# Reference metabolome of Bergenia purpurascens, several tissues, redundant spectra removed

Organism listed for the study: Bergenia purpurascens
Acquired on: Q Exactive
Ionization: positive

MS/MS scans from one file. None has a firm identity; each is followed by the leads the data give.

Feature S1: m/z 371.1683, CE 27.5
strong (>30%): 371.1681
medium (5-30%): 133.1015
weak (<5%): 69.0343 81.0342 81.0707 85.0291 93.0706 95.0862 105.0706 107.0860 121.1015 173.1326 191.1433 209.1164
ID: Precursor loses C6H10O5 to 209.1164. Small ions: 173.1326 C13H17+, 133.1015 C10H13+, 121.1015 C9H13+, 107.0860 C8H11+.

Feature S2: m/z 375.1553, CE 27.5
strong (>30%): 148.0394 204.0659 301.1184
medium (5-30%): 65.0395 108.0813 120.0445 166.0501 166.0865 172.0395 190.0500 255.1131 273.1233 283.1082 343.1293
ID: Likely formula C19H22N2O6 ([M+H]+, ion C19H23N2O6+). Estimated probability 0.84.
Peak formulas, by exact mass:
65.0395 = C5H5+
108.0813 = C7H10N+
120.0445 = C7H6NO+
148.0394 = C8H6NO2+
166.0501 = C8H8NO3+
166.0865 = C9H12NO2+
172.0395 = C10H6NO2+
190.0500 = C10H8NO3+
204.0659 = C11H10NO3+
255.1131 = C15H15N2O2+
273.1233 = C15H17N2O3+
283.1082 = C16H15N2O3+ (C3H8O3 lost)
301.1184 = C16H17N2O4+ (C3H6O2 lost)
343.1293 = C18H19N2O5+ (CH4O lost)

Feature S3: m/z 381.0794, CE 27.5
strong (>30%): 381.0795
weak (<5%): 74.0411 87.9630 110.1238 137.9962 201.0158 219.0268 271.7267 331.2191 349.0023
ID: Best ion formula, uncertain: C15H18NaO10+.
